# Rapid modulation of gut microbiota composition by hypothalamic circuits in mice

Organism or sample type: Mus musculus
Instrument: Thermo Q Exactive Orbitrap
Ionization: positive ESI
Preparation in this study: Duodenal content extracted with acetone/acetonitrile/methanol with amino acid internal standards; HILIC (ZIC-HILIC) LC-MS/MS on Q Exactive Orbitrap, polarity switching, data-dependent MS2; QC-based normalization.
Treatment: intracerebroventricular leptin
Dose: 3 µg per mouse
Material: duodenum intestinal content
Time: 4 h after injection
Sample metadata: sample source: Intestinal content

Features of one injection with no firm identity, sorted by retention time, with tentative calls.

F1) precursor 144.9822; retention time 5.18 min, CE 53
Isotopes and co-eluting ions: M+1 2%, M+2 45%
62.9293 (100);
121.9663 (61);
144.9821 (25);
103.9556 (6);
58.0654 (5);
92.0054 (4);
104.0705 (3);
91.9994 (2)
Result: Likely inorganic or metal-containing ion. Confidence 0.80.

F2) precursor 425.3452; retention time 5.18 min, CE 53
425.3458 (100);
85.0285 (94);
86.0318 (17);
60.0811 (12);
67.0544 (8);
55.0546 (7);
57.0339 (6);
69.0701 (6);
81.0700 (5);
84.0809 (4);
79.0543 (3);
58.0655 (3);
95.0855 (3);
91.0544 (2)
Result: Ion formula C25H46NO4+; adduct and structure open. Likely class: Fatty Acyls. What was isolated is the M+1 isotope of that ion. Confidence 0.97.

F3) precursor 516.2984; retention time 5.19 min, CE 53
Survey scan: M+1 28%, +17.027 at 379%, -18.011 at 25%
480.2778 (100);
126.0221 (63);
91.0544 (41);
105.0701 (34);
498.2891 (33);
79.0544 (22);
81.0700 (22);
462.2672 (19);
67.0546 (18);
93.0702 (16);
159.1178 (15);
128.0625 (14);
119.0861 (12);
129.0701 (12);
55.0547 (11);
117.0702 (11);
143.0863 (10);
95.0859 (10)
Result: Tentatively taurohyocholic acid, CC(CCC(=O)NCCS(=O)(=O)O)C1CCC2C3C(O)C(O)C4CC(O)CCC4(C)C3CCC12C or a related isomer (C26H45NO7S, [M+H]+). Likely class: Steroids and steroid derivatives. Confidence 0.61.
Assigned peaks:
- 55.0547 C4H7+
- 67.0546 C5H7+
- 79.0544 C6H7+
- 81.0700 C6H9+
- 91.0544 C7H7+
- 93.0702 C7H9+
- 95.0859 C7H11+
- 105.0701 C8H9+
- 117.0702 C9H9+
- 119.0861 C9H11+
- 126.0221 C2H8NO3S+
- 128.0625 C10H8+•
- 129.0701 C10H9+
- 143.0863 C11H11+
- 159.1178 C12H15+
- 462.2672 C26H40NO4S+ (loss of 3 H2O)
- 480.2778 C26H42NO5S+ (loss of 2 H2O)
- 498.2891 C26H44NO6S+ (loss of H2O)

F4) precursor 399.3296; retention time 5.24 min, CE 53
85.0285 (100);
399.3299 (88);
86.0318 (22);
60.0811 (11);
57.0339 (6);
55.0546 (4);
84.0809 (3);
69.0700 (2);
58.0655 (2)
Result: Ion formula C23H44NO4+; adduct and structure open. Likely class: Fatty Acyls. What was isolated is the M+1 isotope of that ion. Confidence 0.98.

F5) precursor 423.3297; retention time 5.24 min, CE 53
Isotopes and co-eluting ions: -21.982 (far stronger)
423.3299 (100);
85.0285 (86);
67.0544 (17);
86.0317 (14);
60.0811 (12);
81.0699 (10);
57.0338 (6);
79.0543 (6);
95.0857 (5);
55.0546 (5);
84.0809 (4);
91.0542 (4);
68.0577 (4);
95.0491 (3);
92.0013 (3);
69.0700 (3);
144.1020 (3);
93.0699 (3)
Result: Ion formula C25H44NO4+; adduct and structure open. Likely class: Fatty Acyls. What was isolated is the M+1 isotope of that ion. Confidence 0.98.

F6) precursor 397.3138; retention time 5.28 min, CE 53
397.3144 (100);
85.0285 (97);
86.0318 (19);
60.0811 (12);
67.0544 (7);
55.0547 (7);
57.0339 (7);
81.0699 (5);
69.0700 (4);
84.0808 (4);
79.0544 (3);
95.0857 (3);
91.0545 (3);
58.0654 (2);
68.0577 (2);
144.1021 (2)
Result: Ion formula C23H42NO4+; adduct and structure open. Likely class: Fatty Acyls. What was isolated is the M+1 isotope of that ion. Confidence 0.95.

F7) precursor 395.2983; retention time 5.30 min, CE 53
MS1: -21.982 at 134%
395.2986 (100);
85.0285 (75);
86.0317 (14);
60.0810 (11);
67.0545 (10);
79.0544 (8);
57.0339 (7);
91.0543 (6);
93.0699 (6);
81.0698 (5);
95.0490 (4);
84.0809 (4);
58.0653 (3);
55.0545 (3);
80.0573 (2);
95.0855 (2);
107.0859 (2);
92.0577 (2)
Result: Ion formula C23H40NO4+; adduct and structure open. Likely class: Fatty Acyls. What was isolated is the M+1 isotope of that ion. Confidence 0.98.

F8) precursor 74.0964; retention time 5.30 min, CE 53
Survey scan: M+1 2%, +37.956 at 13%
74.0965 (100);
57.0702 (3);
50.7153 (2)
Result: Ion formula C4H12N+; adduct and structure open. Likely class: Organonitrogen compounds. A better scan would help confirm this. Confidence 0.98.
Assigned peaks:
- 57.0702 C4H9+ (loss of NH3)
- 74.0965 precursor

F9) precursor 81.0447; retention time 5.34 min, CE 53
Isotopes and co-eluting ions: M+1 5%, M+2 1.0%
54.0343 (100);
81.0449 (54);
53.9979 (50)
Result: Likely formula C4H4N2 ([M+H]+, ion C4H5N2+). Confidence 0.77.
Assigned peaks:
- 54.0343 C3H4N+ (loss of HCN)
- 81.0449 precursor
Chance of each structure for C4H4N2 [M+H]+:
- Pyrimidine, c1cncnc1 (0.30)
- Pyrazine, c1cnccn1 (0.17)
- Pyridazine, c1ccnnc1 (0.09)
- none of these (0.44)

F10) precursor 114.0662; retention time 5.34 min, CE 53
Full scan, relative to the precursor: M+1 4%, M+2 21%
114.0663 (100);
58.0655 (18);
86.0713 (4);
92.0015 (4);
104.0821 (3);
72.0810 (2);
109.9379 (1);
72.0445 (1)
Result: Tentatively Creatinine, CN1CC(=O)NC1=N (C4H7N3O, [M+H]+). Confidence 0.59.
Assigned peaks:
- 58.0655 C3H8N+ (loss of CN2O)
- 72.0445 C3H6NO+ (loss of CH2N2)
- 86.0713 C3H8N3+ (loss of CO)
- 114.0663 precursor
Chance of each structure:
- Creatinine, CN1CC(=O)NC1=N as [M+H]+ (0.59)
- Creatine, CN(CC(=O)O)C(=N)N as [M+H-H2O]+ (0.12)
- none of these (0.29)

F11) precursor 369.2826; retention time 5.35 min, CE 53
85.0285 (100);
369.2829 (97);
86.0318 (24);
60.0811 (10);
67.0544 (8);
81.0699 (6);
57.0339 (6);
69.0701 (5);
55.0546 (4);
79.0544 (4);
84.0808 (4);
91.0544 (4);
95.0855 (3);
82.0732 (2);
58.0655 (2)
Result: Ion formula C21H38NO4+; adduct and structure open. Likely class: Fatty Acyls. What was isolated is the M+1 isotope of that ion. Confidence 0.98.

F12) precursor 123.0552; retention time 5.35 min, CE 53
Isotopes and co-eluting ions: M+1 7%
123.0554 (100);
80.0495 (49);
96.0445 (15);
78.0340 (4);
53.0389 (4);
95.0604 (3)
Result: Likely Nicotinamide, NC(=O)c1cccnc1 or a close isomer (C6H6N2O, [M+H]+). Likely class: Pyridines and derivatives. Confidence 0.72.
Assigned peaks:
- 53.0389 C4H5+ (loss of C2H2N2O)
- 78.0340 C5H4N+ (loss of CH3NO)
- 80.0495 C5H6N+ (loss of HNCO)
- 95.0604 C5H7N2+ (loss of CO)
- 96.0445 C5H6NO+ (loss of HCN)
- 123.0554 precursor
Chance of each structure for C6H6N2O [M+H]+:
- Nicotinamide, NC(=O)c1cccnc1 (0.46)
- none of these (0.54)

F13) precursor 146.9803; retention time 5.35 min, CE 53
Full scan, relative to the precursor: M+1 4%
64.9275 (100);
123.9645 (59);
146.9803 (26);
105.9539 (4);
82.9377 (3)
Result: Likely inorganic or metal-containing ion. Confidence 0.80.

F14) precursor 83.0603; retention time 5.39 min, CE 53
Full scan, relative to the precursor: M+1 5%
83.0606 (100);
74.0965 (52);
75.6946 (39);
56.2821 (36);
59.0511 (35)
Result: Ion formula C4H7N2+; adduct and structure open. A better scan would help confirm this. Some main peaks are unassigned, so the spectrum may be mixed.

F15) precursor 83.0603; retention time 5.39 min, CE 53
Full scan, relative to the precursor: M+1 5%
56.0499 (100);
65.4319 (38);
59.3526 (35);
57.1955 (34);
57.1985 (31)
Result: Ion formula C4H7N2+; adduct and structure open. A better scan would help confirm this.

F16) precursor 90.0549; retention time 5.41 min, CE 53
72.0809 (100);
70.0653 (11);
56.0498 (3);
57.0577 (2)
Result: Ion formula C3H8NO2+; adduct and structure open. Some main peaks are unassigned, so the spectrum may be mixed. The spectrum may be mixed.

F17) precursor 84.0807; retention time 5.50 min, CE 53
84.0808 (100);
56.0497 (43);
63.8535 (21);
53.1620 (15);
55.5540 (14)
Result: Ion formula C5H10N+; adduct and structure open. A better scan would help confirm this. The spectrum may be mixed.

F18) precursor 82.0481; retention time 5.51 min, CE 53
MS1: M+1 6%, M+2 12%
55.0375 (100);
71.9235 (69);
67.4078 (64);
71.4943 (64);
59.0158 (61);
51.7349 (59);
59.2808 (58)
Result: Ion formula C4H5N2+; adduct and structure open. What was isolated is the M+1 isotope of that ion.

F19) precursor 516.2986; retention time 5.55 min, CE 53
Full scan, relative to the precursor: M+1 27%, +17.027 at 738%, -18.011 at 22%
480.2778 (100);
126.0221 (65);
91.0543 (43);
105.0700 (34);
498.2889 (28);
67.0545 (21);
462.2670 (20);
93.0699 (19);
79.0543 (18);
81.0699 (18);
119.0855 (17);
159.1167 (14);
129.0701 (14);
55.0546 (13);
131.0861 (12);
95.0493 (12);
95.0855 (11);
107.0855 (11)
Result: Tentatively taurohyocholic acid, CC(CCC(=O)NCCS(=O)(=O)O)C1CCC2C3C(O)C(O)C4CC(O)CCC4(C)C3CCC12C or a related isomer (C26H45NO7S, [M+H]+). Likely class: Steroids and steroid derivatives. Confidence 0.61.
Assigned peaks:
- 55.0546 C4H7+
- 67.0545 C5H7+
- 79.0543 C6H7+
- 81.0699 C6H9+
- 91.0543 C7H7+
- 93.0699 C7H9+
- 95.0493 C6H7O+
- 95.0855 C7H11+
- 105.0700 C8H9+
- 107.0855 C8H11+
- 119.0855 C9H11+
- 126.0221 C2H8NO3S+
- 129.0701 C10H9+
- 131.0861 C10H11+
- 159.1167 C12H15+
- 462.2670 C26H40NO4S+ (loss of 3 H2O)
- 480.2778 C26H42NO5S+ (loss of 2 H2O)
- 498.2889 C26H44NO6S+ (loss of H2O)

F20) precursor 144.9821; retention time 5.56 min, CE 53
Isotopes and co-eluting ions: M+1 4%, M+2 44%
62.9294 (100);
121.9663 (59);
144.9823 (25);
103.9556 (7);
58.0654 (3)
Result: Likely inorganic or metal-containing ion. Confidence 0.80.

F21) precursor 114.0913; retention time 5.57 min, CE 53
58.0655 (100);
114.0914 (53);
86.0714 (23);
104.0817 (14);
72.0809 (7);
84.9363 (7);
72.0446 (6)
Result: Likely formula C6H11NO ([M+H]+, ion C6H12NO+). Confidence 0.78. The spectrum may be mixed.
Assigned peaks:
- 58.0655 C3H8N+ (loss of C3H4O)
- 72.0446 C3H6NO+ (loss of C3H6)
- 72.0809 C4H10N+ (loss of C2H2O)
- 114.0914 precursor

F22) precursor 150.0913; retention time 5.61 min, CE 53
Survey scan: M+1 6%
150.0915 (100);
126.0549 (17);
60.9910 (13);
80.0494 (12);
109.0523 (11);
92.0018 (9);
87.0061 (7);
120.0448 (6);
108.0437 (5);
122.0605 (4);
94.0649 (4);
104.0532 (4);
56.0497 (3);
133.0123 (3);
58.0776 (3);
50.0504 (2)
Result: Ion formula C9H12NO+; adduct and structure open. A better scan would help confirm this.

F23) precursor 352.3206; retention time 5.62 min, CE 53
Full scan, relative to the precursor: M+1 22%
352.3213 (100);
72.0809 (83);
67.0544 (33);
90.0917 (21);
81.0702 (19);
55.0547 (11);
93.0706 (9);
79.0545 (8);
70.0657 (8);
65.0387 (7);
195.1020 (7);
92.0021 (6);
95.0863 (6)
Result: Tentatively 2-(dimethylamino)ethyl (9Z,12Z)-octadeca-9,12-dienoate, CCCCCC=CCC=CCCCCCCCC(=O)OCCN(C)C or a related isomer (C22H41NO2, [M+H]+). Likely class: Fatty Acyls. Confidence 0.54.
Assigned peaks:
- 55.0547 C4H7+
- 65.0387 C5H5+
- 67.0544 C5H7+
- 70.0657 C4H8N+
- 72.0809 C4H10N+
- 79.0545 C6H7+
- 81.0702 C6H9+
- 90.0917 C4H12NO+
- 93.0706 C7H9+
- 95.0863 C7H11+
- 352.3213 precursor
Chance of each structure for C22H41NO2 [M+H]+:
- 2-(dimethylamino)ethyl (9Z,12Z)-octadeca-9,12-dienoate, CCCCCC=CCC=CCCCCCCCC(=O)OCCN(C)C (0.54)
- N-(1-hydroxybutan-2-yl)octadeca-9,12-dienamide, CCCCCC=CCC=CCCCCCCCC(=O)NC(CC)CO (0.05)
- none of these (0.41)

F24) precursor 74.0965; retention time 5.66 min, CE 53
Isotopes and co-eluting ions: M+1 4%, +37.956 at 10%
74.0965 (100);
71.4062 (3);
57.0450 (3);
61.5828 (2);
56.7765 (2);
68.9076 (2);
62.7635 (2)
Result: Ion formula C4H12N+; adduct and structure open. A better scan would help confirm this.

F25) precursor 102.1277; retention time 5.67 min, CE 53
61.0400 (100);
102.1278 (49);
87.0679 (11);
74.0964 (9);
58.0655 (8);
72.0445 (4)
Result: Ion formula C6H16N+; adduct and structure open. Some main peaks are unassigned, so the spectrum may be mixed. The spectrum may be mixed.
